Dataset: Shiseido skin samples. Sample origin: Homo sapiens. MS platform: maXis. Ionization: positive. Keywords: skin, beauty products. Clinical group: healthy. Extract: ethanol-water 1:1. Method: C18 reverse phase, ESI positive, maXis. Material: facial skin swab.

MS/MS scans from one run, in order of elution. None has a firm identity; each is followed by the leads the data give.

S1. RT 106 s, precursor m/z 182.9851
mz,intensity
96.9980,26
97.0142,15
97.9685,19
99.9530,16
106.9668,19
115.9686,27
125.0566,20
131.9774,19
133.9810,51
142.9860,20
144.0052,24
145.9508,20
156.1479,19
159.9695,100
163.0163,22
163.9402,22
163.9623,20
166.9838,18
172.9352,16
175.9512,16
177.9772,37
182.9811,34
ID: Reads as inorganic or metal-containing ion. A better scan would help confirm this. Confidence 0.77.

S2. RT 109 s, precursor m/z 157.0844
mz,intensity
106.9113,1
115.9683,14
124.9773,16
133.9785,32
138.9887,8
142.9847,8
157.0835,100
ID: Reads as inorganic or metal-containing ion. Confidence 0.80.

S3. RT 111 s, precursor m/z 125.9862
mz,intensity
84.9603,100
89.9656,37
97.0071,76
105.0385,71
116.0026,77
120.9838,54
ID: Reads as inorganic or metal-containing ion. A better scan would help confirm this. Confidence 0.67.

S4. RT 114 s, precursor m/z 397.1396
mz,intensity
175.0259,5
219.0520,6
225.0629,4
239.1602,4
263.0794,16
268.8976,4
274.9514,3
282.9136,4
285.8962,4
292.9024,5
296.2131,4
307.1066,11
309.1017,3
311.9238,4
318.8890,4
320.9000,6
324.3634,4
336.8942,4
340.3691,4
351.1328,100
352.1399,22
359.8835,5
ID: Neutral losses: CH2O2 to 351.1328. Candidate ion formulas, none certain: C21H21N2O6+ (score 0.68, explains 52%). The first would be C21H20N2O6 as [M+H]+. If C21H21N2O6+: main product ions: 351.1328 C20H19N2O4+, 307.1066 C18H15N2O3+.

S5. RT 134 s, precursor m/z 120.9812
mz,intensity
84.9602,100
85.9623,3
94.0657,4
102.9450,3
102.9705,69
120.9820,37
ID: Reads as inorganic or metal-containing ion. A better scan would help confirm this. Confidence 0.76.

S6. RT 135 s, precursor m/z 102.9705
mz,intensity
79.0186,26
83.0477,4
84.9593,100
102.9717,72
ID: Reads as inorganic or metal-containing ion. A better scan would help confirm this. Confidence 0.78.

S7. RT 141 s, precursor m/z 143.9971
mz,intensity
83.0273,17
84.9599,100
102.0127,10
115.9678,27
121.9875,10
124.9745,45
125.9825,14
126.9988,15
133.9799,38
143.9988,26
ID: Reads as inorganic or metal-containing ion. Confidence 0.80.

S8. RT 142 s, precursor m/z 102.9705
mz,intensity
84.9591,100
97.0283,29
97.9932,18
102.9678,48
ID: Reads as inorganic or metal-containing ion. A better scan would help confirm this. Confidence 0.78.

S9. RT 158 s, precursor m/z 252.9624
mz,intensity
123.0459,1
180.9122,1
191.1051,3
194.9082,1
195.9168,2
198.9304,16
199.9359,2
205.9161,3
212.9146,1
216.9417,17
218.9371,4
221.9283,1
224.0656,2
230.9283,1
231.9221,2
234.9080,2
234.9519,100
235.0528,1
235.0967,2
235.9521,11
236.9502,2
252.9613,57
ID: Reads as inorganic or metal-containing ion. Confidence 0.80.

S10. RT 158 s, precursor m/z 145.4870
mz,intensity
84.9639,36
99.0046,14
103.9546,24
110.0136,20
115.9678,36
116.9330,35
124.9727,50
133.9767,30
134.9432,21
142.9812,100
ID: Reads as inorganic or metal-containing ion. Confidence 0.80.

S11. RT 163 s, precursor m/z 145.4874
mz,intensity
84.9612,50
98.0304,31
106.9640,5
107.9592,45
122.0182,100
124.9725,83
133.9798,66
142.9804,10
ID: Reads as inorganic or metal-containing ion. A better scan would help confirm this. Confidence 0.69.

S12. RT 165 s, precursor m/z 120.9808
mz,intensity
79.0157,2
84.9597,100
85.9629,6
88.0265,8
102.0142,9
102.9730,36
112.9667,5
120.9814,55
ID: Reads as inorganic or metal-containing ion. A better scan would help confirm this. Confidence 0.73.

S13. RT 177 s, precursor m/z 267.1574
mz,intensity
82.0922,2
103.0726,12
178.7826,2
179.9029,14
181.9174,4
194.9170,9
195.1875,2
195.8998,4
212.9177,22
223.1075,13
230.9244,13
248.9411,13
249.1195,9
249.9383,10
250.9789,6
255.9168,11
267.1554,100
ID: Tentative composition C13H24NaO4+. A better scan would help confirm this.

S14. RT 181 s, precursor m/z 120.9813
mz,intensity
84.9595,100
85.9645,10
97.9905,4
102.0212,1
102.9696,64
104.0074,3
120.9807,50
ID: Neutral losses: H2O to 102.9696, 2 H2O to 84.9595.

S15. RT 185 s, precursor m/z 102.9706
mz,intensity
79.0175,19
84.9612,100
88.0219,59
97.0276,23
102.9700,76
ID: Reads as inorganic or metal-containing ion. A better scan would help confirm this. Confidence 0.77.

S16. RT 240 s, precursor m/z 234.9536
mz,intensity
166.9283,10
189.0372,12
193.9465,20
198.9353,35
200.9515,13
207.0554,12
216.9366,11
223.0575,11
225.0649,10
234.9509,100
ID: Reads as inorganic or metal-containing ion. A better scan would help confirm this. Confidence 0.75.

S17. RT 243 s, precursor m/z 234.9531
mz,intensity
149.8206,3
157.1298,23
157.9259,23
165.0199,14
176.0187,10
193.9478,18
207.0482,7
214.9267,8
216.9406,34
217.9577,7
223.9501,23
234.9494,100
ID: Reads as inorganic or metal-containing ion. A better scan would help confirm this. Confidence 0.75.

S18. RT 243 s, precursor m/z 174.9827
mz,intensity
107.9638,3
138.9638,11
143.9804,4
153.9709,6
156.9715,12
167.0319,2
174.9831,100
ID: Reads as inorganic or metal-containing ion. Confidence 0.80.

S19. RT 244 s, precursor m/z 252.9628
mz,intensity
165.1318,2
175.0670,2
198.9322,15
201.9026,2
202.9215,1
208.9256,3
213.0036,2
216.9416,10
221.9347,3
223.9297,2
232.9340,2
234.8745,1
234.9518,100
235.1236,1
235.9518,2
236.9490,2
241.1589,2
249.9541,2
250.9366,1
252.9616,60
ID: Reads as inorganic or metal-containing ion. Confidence 0.80.

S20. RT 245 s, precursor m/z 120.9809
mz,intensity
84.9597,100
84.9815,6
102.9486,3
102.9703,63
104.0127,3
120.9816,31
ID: Reads as inorganic or metal-containing ion. A better scan would help confirm this. Confidence 0.75.

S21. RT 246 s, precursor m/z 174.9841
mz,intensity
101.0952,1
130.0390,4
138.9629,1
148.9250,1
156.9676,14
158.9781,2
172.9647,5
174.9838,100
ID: Reads as inorganic or metal-containing ion. A better scan would help confirm this. Confidence 0.77.

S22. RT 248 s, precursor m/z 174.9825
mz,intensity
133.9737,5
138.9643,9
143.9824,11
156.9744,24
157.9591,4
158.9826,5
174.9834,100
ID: Reads as inorganic or metal-containing ion. Confidence 0.80.
